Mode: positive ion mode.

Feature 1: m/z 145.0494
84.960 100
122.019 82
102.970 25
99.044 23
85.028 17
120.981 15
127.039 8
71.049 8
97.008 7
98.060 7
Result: Tentative composition C6H9O4+. May be an in-source fragment. Some main peaks are unassigned, so the spectrum may be mixed. Observed at 0.4 min.

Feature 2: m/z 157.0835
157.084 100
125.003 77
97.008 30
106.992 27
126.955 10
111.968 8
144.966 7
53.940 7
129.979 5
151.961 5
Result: Tentative composition C6H14NaO3+. This scan alone may not settle the call. Some main peaks are unassigned, so the spectrum may be mixed. Observed at 0.5 min.

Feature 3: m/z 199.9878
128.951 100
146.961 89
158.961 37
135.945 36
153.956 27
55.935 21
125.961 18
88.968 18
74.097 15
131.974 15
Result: Likely inorganic or metal-containing ion. Observed at 0.6 min.

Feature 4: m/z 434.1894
434.190 100 precursor
169.097 29 C8H13N2O2+
72.081 17 C4H10N+
323.157 16 C12H27N4O2S2+
201.069 10
70.065 10 C4H8N+
127.087 7 C6H11N2O+
338.326 6
198.159 5
289.975 5
Result: Tentative composition C17H32N5O4S2+. Observed at 0.4 min.

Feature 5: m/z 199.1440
199.144 100 precursor
128.951 38
181.134 35 C10H17N2O+
74.097 31 C4H12N+
146.961 29
156.102 26 C8H14NO2+
182.118 18 C10H16NO2+
153.102 15 C8H13N2O+
137.107 14 C8H13N2+
181.097 13
Result: Tentative composition C10H19N2O2+. Observed at 0.4 min.

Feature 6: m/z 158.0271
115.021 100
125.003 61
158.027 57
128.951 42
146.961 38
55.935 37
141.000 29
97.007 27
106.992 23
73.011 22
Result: Ion formula C6H8NO2S+; adduct and structure open. Some main peaks are unassigned, so the spectrum may be mixed. Observed at 0.4 min.

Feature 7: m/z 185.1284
126.091 100 C7H12NO+
125.107 26 C7H13N2+
185.128 18 precursor
143.118 13 C7H15N2O+
84.960 12
98.060 7 C5H8NO+
100.076 6 C5H10NO+
127.095 4
162.007 3
102.970 3
Result: [M+H]+ of C9H16N2O2; best candidate, uncertain: N-[3-(2-oxopyrrolidin-1-yl)propyl]acetamide, CC(=O)NCCCN1CCCC1=O. Observed at 0.6 min.
Candidates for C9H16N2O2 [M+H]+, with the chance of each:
  0.51 N-[3-(2-oxopyrrolidin-1-yl)propyl]acetamide, CC(=O)NCCCN1CCCC1=O
  0.49 something else

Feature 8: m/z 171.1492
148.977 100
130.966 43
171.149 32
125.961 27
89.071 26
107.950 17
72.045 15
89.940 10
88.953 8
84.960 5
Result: Tentative composition C9H19N2O+. Some main peaks are unassigned, so the spectrum may be mixed. Observed at 0.5 min.

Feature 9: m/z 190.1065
120.065 100 C4H10NO3+
102.055 98 C4H8NO2+
128.951 79
74.060 68 C3H8NO+
70.065 68 C4H8N+
166.988 65
146.962 63
116.071 50 C5H10NO2+
103.054 50
85.029 46 C4H5O2+
Result: Ion formula C8H16NO4+; adduct and structure open. Class: Carboxylic acids and derivatives. This scan alone may not settle the call. Observed at 0.5 min.

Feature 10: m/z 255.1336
175.123 100 C11H15N2+
148.112 84 C10H14N+
158.097 17 C11H12N+
213.923 13
84.081 13 C5H10N+
237.123 8 C12H17N2O3+
176.107 7 C11H14NO+
149.115 6
94.065 6 C6H8N+
176.126 5
Result: [M+H]+ of C12H18N2O4; best candidate, uncertain: pyrraline, NC(CCCCn1c(C=O)ccc1CO)C(=O)O. Class: Carboxylic acids and derivatives. Observed at 0.6 min.
Candidates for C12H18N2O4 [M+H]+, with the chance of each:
  0.69 pyrraline, NC(CCCCn1c(C=O)ccc1CO)C(=O)O
  0.04 NC(CCCCc1cc(CO)[nH]c1C=O)C(=O)O
  0.27 something else

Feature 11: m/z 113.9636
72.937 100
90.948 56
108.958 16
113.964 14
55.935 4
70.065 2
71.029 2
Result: Likely iron adduct ion: FeC2H4NO+. Observed at 0.6 min.

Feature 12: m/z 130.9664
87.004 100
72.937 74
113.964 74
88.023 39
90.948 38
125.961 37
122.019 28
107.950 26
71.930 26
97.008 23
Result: Likely iron adduct ion: FeC2H5NO2+. Observed at 0.6 min.

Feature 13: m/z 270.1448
127.087 100 C6H11N2O+
70.065 61 C4H8N+
155.081 59 C7H11N2O2+
96.044 17 C5H6NO+
136.075 5 C8H10NO+
208.236 4
125.023 3
213.125 3
252.087 3
248.835 3
Result: [M+H]+ of C12H19N3O4; probably Gly-Pro-Pro, NCC(=O)N1CCCC1C(=O)N1CCCC1C(=O)O or a near isomer. Class: Polypeptides. Observed at 0.5 min.
Candidates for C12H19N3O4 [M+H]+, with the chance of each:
  0.79 Gly-Pro-Pro, NCC(=O)N1CCCC1C(=O)N1CCCC1C(=O)O
  0.21 something else

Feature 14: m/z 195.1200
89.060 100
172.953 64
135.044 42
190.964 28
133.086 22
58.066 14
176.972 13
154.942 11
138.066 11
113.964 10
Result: Tentative composition C11H16NO2+. What was isolated is the M+1 isotope of that ion. Observed at 0.6 min.

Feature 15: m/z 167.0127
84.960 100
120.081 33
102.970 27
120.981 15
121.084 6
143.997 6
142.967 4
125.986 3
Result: Likely calcium adduct ion: CaC5H7N2O2+. Observed at 0.6 min.

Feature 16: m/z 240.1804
195.123 100 C8H19O5+
89.060 57 C4H9O2+
133.086 31
218.011 7
200.000 7
177.112 6 C8H17O4+
156.010 6
107.070 6 C4H11O3+
190.016 6
174.021 3
Result: [M+NH4]+ of C10H22O5, probably 3,6,9,12-Tetraoxatetradecan-1-ol, CCOCCOCCOCCOCCO. Class: Organooxygen compounds. Observed at 0.5 min.
Candidates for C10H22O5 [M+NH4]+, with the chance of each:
  0.72 3,6,9,12-Tetraoxatetradecan-1-ol, CCOCCOCCOCCOCCO
  0.28 something else

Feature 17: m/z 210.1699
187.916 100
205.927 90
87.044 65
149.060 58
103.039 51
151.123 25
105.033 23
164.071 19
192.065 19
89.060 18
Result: Tentative composition C9H24NO4+. This spectrum alone may not be enough to confirm it. Some main peaks are unassigned, so the spectrum may be mixed. Observed at 0.5 min.

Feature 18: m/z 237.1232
175.123 100 C11H15N2+
148.112 97 C10H14N+
213.923 42
172.954 25
158.097 24 C11H12N+
84.081 12 C5H10N+
55.935 12
183.912 12
94.065 11 C6H8N+
237.124 11 precursor
Result: Likely formula C12H16N2O3 ([M+H]+, ion C12H17N2O3+). Observed at 0.6 min.

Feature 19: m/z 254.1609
195.113 100 C10H15N2O2+
254.161 82 precursor
213.923 14
84.081 13 C5H10N+
113.964 12
70.065 9 C4H8N+
85.028 9 C4H5O2+
194.128 8 C10H16N3O+
234.212 7
199.989 7
Result: Likely formula C11H19N5O2 ([M+H]+, ion C11H20N5O2+). Observed at 0.5 min.
Candidates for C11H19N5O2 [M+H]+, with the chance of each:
  0.44 Verpacamide A, NC(N)=NCCCC1NC(=O)C2CCCN2C1=O
  0.56 something else

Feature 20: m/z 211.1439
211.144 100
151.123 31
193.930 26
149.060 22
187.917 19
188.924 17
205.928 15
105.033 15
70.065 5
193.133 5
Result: Tentative composition C11H19N2O2+. Observed at 0.6 min.

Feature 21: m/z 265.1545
120.081 100 C8H10N+
166.086 61 C9H12NO2+
100.076 26 C5H10NO+
176.016 8
70.065 5 C4H8N+
238.016 3
121.084 2
167.090 2
149.059 2
265.155 2 precursor
Result: Tentatively 2-(5-aminopentanoylamino)-3-phenylpropanoic acid, NCCCCC(=O)NC(Cc1ccccc1)C(=O)O or a related isomer (C14H20N2O3, [M+H]+). Class: Carboxylic acids and derivatives. Observed at 0.5 min.
Candidates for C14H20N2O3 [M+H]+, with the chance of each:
  0.24 2-(5-aminopentanoylamino)-3-phenylpropanoic acid, NCCCCC(=O)NC(Cc1ccccc1)C(=O)O
  0.11 2-(4-aminopentanoylamino)-3-phenylpropanoic acid, CC(N)CCC(=O)NC(Cc1ccccc1)C(=O)O
  0.04 2-[(4-amino-2-methylbutanoyl)amino]-3-phenylpropanoic acid, CC(CCN)C(=O)NC(Cc1ccccc1)C(=O)O
  0.61 something else

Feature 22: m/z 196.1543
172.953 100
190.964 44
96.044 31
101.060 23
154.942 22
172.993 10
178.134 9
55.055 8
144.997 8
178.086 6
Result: Tentative composition C8H22NO4+. Another ion of the same compound would help confirm this. Some main peaks are unassigned, so the spectrum may be mixed. Observed at 0.4 min.

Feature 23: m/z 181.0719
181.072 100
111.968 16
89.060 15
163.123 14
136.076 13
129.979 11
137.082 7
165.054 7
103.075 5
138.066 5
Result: Tentative composition C7H9N4O2+. Observed at 0.5 min.

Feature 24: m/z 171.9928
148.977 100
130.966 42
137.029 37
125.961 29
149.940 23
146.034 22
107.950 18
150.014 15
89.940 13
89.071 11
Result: Likely inorganic or metal-containing ion. Observed at 0.6 min.

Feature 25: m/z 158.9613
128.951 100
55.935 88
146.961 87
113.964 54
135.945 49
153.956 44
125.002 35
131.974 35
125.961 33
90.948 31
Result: Likely inorganic or metal-containing ion. Observed at 0.6 min.

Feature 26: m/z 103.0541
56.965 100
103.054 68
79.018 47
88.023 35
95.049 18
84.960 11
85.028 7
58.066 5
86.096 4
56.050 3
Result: Ion formula C8H7+; adduct and structure open. This scan alone may not settle the call. Some main peaks are unassigned, so the spectrum may be mixed. Observed at 0.5 min.

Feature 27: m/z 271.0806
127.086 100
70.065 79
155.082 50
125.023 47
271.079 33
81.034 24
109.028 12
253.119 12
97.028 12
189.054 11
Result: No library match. No confident formula. Losses from the precursor: C6H10O4 to 125.023, C6H10O5 to 109.028. Small ions: 155.082 C7H11N2O2+, 125.023 C6H5O3+, 109.028 C6H5O2+, 97.028 C5H5O2+, 81.034 C5H5O+, 70.065 C4H8N+. Observed at 0.4 min.

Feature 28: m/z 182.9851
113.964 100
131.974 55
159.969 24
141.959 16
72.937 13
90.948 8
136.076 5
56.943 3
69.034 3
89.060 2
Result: Likely inorganic or metal-containing ion. Observed at 0.6 min.

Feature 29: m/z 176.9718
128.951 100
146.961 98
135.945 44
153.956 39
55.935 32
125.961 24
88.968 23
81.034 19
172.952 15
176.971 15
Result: Likely inorganic or metal-containing ion. Observed at 0.6 min.

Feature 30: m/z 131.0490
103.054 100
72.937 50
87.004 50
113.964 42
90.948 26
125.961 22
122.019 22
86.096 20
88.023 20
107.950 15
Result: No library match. No confident formula. Losses from the precursor: CO to 103.054. Small ions: 103.054 C8H7+. Observed at 0.5 min.

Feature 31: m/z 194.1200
194.117 100 precursor
135.044 54 C8H7O2+
58.066 16 C3H8N+
188.925 13
89.060 13
126.077 6
170.914 5
170.973 4
138.066 4
176.972 4
Result: Likely formula C11H15NO2 ([M+H]+, ion C11H16NO2+). Observed at 0.6 min.
Candidates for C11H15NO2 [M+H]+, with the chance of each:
  0.20 Butyl 4-aminobenzoate, CCCCOC(=O)c1ccc(N)cc1
  0.04 pentyl pyridine-4-carboxylate, CCCCCOC(=O)c1ccncc1
  0.76 something else

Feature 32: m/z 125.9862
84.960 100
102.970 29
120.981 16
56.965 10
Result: Likely calcium adduct ion: CaC3H4NO2+. Observed at 0.6 min.

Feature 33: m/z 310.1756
70.065 100 C4H8N+
213.124 79 C10H17N2O3+
310.176 37 precursor
136.076 28 C8H10NO+
98.060 26 C5H8NO+
84.081 19 C5H10N+
247.107 18 C13H15N2O3+
126.056 17 C6H8NO2+
189.007 12
195.113 11 C10H15N2O2+
Result: Tentatively Pro-Pro-Pro, O=C(O)C1CCCN1C(=O)C1CCCN1C(=O)C1CCCN1 or a related isomer (C15H23N3O4, [M+H]+). Class: Polypeptides. Observed at 0.4 min.
Candidates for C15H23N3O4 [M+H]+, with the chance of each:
  0.68 Pro-Pro-Pro, O=C(O)C1CCCN1C(=O)C1CCCN1C(=O)C1CCCN1
  0.32 something else

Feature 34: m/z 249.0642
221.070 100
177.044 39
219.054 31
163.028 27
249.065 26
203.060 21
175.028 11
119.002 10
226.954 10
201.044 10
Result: Likely calcium adduct ion: CaC8H17O6+. Observed at 0.5 min.

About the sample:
Source: Homo sapiens
MS platform: Q Exactive
Preparation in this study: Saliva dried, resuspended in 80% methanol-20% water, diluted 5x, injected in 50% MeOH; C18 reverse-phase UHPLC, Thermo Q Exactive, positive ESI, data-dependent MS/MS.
Extract: 80% methanol
Material: saliva
Time: 12:00 h
Study: SEED - Saliva Dataset
Tags: saliva, human, SEED
